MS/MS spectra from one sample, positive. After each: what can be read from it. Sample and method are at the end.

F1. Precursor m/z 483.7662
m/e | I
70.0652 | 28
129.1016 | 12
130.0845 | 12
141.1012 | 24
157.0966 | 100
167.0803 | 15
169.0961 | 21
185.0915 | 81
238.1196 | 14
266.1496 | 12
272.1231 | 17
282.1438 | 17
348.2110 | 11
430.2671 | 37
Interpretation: Small ions: 157.0966 C7H13N2O2+, 129.1016 C6H13N2O+, 70.0652 C4H8N+. Often a marker: 70.0652 (proline immonium); isomers are possible. tR 183 s.

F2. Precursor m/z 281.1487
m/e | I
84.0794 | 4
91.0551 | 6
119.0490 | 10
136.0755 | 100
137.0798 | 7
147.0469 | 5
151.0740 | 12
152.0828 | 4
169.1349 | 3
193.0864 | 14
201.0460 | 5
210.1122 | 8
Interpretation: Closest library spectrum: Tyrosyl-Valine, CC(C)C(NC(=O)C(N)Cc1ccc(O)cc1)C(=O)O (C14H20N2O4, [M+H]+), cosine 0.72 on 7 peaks; too weak to name it. Formula candidates: C14H21N2O4+ 0.13. Small ions: 136.0755 C8H10NO+. Often a marker: 136.0755 (tyrosine immonium); isomers are possible. tR 184 s.

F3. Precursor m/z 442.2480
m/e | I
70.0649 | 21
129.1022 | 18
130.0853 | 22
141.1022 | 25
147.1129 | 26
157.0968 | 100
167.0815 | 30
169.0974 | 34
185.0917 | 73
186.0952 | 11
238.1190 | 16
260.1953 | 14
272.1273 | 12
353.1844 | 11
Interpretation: Small ions: 167.0815 C8H11N2O2+, 157.0968 C7H13N2O2+, 147.1129 C6H15N2O2+, 141.1022 C7H13N2O+, 129.1022 C6H13N2O+, 70.0649 C4H8N+. Often a marker: 70.0649 (proline immonium); isomers are possible. tR 184 s.

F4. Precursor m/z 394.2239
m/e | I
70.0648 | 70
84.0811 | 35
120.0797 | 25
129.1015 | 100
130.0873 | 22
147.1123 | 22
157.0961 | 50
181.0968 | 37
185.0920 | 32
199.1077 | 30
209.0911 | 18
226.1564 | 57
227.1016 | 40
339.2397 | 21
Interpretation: Small ions: 147.1123 C6H15N2O2+, 84.0811 C5H10N+, 70.0648 C4H8N+. Often a marker: 84.0811 (lysine or pipecolate immonium), 70.0648 (proline immonium); isomers are possible. tR 188 s.

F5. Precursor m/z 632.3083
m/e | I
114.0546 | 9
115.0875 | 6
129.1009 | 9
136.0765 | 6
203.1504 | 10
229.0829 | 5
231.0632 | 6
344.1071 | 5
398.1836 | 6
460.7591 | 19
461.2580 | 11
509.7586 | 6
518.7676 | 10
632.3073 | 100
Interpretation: Small ions: 114.0546 C5H8NO2+. tR 193 s.

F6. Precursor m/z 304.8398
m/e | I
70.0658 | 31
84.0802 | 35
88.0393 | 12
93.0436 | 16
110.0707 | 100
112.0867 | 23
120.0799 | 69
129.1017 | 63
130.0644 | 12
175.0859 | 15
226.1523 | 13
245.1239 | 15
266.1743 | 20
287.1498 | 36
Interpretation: Small ions: 88.0393 C3H6NO2+, 84.0802 C5H10N+. Often a marker: 84.0802 (lysine or pipecolate immonium); isomers are possible. tR 202 s.

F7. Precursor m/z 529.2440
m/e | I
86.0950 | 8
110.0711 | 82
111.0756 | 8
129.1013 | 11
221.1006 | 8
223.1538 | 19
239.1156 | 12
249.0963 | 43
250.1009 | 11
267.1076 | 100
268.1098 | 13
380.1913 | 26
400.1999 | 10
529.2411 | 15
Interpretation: Best ion formula, uncertain: C22H37N6O7S+. tR 202 s.
Peak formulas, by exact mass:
  m/z 110.0711 C5H8N3+
  m/z 129.1013 C6H13N2O+
  m/z 221.1006 C9H17O6+
  m/z 249.0963 C10H17O7+
  m/z 267.1076 C11H15N4O4+
  m/z 380.1913 C17H26N5O5+
  m/z 400.1999 C17H30N5O4S+
  m/z 529.2411 C22H37N6O7S+ precursor

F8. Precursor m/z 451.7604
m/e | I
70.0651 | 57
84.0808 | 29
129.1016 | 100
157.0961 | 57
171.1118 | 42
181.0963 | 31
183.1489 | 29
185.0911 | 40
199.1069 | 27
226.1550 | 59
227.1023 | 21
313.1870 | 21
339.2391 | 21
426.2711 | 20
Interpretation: Small ions: 129.1016 C6H13N2O+, 84.0808 C5H10N+, 70.0651 C4H8N+. Often a marker: 84.0808 (lysine or pipecolate immonium), 70.0651 (proline immonium); isomers are possible. tR 203 s.

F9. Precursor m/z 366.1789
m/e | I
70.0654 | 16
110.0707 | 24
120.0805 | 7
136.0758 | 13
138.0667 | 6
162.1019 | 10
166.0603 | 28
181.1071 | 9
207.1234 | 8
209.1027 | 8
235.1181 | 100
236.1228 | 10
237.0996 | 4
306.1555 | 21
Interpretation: Small ions: 162.1019 C9H12N3+, 136.0758 C8H10NO+, 120.0805 C8H10N+, 110.0707 C5H8N3+, 70.0654 C4H8N+. Often a marker: 110.0707 (histidine immonium), 70.0654 (proline immonium); isomers are possible. tR 218 s.

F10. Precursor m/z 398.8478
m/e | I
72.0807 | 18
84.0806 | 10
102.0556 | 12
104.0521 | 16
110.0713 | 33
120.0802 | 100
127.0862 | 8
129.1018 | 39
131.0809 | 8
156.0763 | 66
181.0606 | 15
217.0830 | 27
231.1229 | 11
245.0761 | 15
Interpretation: Small ions: 156.0763 C6H10N3O2+, 131.0809 C5H11N2O2+, 129.1018 C6H13N2O+, 127.0862 C6H11N2O+, 120.0802 C8H10N+, 84.0806 C5H10N+, 72.0807 C4H10N+. Often a marker: 120.0802 (phenylalanine immonium); isomers are possible. tR 219 s.

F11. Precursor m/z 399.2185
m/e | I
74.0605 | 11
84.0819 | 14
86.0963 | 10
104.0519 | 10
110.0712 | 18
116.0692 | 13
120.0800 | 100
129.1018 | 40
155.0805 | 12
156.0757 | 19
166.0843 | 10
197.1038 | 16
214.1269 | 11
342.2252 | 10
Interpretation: Small ions: 156.0757 C6H10N3O2+, 129.1018 C6H13N2O+, 120.0800 C8H10N+, 110.0712 C5H8N3+, 86.0963 C5H12N+. Often a marker: 120.0800 (phenylalanine immonium), 110.0712 (histidine immonium); isomers are possible. tR 221 s.

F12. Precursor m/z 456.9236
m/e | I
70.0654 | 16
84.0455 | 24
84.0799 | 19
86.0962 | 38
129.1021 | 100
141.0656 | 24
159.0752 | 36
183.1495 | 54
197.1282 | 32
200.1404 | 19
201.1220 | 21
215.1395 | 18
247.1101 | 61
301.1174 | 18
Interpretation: Small ions: 141.0656 C6H9N2O2+, 129.1021 C6H13N2O+, 86.0962 C5H12N+, 84.0799 C5H10N+, 70.0654 C4H8N+. Often a marker: 86.0962 (leucine or isoleucine immonium), 84.0799 (lysine or pipecolate immonium), 70.0654 (proline immonium); isomers are possible. tR 226 s.

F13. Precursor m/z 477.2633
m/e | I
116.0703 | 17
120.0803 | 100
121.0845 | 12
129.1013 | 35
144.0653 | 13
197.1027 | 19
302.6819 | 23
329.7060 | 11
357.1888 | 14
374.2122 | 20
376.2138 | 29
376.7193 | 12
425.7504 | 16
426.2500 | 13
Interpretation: Small ions: 144.0653 C6H10NO3+, 120.0803 C8H10N+, 116.0703 C5H10NO2+. Often a marker: 120.0803 (phenylalanine immonium); isomers are possible. tR 228 s.

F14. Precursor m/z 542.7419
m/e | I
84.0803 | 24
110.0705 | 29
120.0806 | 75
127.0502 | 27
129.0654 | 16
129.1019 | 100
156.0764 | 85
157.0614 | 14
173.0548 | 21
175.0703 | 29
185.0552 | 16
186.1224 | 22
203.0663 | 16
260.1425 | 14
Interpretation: Small ions: 173.0548 C6H9N2O4+, 156.0764 C6H10N3O2+, 129.1019 C6H13N2O+, 129.0654 C5H9N2O2+, 127.0502 C5H7N2O2+, 120.0806 C8H10N+, 110.0705 C5H8N3+, 84.0803 C5H10N+. Often a marker: 120.0806 (phenylalanine immonium), 110.0705 (histidine immonium), 84.0803 (lysine or pipecolate immonium); isomers are possible. tR 236 s.

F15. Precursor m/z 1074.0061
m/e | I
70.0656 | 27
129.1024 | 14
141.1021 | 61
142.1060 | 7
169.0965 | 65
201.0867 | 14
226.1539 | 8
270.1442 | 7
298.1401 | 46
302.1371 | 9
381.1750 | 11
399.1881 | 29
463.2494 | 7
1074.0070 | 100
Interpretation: Small ions: 169.0965 C8H13N2O2+, 141.1021 C7H13N2O+, 129.1024 C6H13N2O+, 70.0656 C4H8N+. Often a marker: 70.0656 (proline immonium); isomers are possible. tR 247 s.

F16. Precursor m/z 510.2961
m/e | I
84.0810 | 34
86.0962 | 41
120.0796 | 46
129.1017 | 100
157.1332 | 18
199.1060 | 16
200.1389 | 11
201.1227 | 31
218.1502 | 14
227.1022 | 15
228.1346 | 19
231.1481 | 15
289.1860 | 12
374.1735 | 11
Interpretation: Small ions: 157.1332 C8H17N2O+, 129.1017 C6H13N2O+, 86.0962 C5H12N+, 84.0810 C5H10N+. Often a marker: 86.0962 (leucine or isoleucine immonium), 84.0810 (lysine or pipecolate immonium); isomers are possible. tR 251 s.

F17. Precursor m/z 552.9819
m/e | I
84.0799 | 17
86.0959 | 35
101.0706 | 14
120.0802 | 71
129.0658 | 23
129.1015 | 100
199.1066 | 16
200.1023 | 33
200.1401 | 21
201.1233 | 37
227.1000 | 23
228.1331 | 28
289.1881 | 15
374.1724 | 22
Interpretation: Small ions: 129.0658 C5H9N2O2+, 120.0802 C8H10N+, 101.0706 C4H9N2O+, 86.0959 C5H12N+, 84.0799 C5H10N+. Often a marker: 120.0802 (phenylalanine immonium), 86.0959 (leucine or isoleucine immonium), 84.0799 (lysine or pipecolate immonium); isomers are possible. tR 254 s.

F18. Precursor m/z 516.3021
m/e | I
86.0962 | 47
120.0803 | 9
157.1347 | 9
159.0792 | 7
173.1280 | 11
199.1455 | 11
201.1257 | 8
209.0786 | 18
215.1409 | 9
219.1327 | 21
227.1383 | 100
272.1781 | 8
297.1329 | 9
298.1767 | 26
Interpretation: Small ions: 173.1280 C8H17N2O2+, 120.0803 C8H10N+, 86.0962 C5H12N+. Often a marker: 86.0962 (leucine or isoleucine immonium); isomers are possible. tR 257 s.

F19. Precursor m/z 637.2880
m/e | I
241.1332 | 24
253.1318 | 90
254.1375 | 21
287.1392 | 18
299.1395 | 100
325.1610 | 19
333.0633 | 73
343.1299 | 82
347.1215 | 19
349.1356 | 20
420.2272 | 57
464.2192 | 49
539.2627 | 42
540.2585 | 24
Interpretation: Unassigned. tR 261 s.

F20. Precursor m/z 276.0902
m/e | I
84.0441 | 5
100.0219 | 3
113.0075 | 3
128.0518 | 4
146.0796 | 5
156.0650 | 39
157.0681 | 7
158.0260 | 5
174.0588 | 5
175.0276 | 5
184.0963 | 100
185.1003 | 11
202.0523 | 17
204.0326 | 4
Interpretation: Formula candidates: C11H18NO5S+ 0.56. Top candidate: [M+H]+ of C11H17NO5S. If C11H18NO5S+: fragment formulas: 204.0326 C7H10NO4S+, 202.0523 C8H12NO3S+, 184.0963 C9H14NO3+, 174.0588 C7H12NO2S+, 158.0260 C6H8NO2S+, 156.0650 C7H10NO3+, 84.0441 C4H6NO+. tR 269 s.

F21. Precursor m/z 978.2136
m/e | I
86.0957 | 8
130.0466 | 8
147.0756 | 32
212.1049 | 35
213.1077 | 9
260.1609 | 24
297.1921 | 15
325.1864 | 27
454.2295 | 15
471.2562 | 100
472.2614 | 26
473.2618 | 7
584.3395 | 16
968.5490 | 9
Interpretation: Small ions: 147.0756 C5H11N2O3+, 86.0957 C5H12N+. tR 278 s.

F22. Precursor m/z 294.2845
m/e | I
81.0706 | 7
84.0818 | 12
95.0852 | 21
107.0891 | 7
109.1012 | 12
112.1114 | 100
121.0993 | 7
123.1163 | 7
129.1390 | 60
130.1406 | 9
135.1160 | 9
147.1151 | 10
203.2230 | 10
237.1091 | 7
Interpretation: No confident match or formula. tR 283 s.

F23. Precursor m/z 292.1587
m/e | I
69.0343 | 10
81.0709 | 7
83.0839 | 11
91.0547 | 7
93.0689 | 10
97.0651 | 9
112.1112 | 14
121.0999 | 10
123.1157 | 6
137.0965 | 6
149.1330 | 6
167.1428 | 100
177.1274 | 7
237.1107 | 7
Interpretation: Small ions: 167.1428 C11H19O+, 112.1112 C7H14N+, 97.0651 C6H9O+. tR 312 s.

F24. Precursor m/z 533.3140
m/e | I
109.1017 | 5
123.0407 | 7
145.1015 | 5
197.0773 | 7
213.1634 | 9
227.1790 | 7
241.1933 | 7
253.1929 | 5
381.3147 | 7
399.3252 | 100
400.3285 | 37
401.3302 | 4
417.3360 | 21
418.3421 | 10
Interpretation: Ion formula C27H49O8S+; adduct and structure open. tR 326 s.

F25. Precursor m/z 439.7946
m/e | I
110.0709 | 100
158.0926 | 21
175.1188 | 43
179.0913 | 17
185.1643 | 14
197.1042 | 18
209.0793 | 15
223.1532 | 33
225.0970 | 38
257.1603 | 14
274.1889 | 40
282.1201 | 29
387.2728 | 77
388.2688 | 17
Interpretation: Small ions: 110.0709 C5H8N3+. Often a marker: 110.0709 (histidine immonium); isomers are possible. tR 354 s.

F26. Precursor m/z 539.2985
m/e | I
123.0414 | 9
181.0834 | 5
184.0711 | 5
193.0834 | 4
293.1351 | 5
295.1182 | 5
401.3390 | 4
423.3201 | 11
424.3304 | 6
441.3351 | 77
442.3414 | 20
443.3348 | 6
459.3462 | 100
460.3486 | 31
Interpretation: Ion formula C27H48NaO7S+; adduct and structure open. Another ion of the same compound would help confirm this. tR 354 s.

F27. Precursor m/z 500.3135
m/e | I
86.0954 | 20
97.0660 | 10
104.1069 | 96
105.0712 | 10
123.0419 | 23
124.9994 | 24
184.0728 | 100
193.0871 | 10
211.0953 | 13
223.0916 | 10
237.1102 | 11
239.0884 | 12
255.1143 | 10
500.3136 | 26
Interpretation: Best ion formula, uncertain: C26H47NO6P+. Likely class: Glycerophospholipids. tR 373 s.
Peak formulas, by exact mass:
  m/z 86.0954 C5H12N+
  m/z 104.1069 C5H14NO+
  m/z 124.9994 C2H6O4P+
  m/z 193.0871 C14H11N+•
  m/z 255.1143 C13H20O3P+
  m/z 500.3136 C26H47NO6P+ precursor

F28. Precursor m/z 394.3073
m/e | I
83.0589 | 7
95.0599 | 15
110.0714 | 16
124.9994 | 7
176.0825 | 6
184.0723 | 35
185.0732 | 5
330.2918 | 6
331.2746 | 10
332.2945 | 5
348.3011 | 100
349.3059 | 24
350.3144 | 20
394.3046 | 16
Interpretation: Formula candidates: C20H45NO4P+ 0.21. Losses from the precursor: CH2O2 to 348.3011. Small ions: 95.0599 C5H7N2+. tR 376 s.

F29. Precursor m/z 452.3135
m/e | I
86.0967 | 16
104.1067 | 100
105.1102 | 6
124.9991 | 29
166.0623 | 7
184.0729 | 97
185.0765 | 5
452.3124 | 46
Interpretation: A weak lead: LPC O-14:1, C22H46NO6P, [M+H]+. tR 378 s.
Peak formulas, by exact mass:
  m/z 86.0967 C5H12N+
  m/z 104.1067 C5H14NO+
  m/z 124.9991 C2H6O4P+
  m/z 166.0623 C5H13NO3P+
  m/z 452.3124 C22H47NO6P+ precursor

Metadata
Study organism: Homo sapiens
Instrument: maXis
Sample: material: anchovies; method: C18 RP-UHPLC, positive polarity, Bruker maXis Impact; extract: ethanol
Project: CIAO C18-LC-MS/MS Positive Polarity
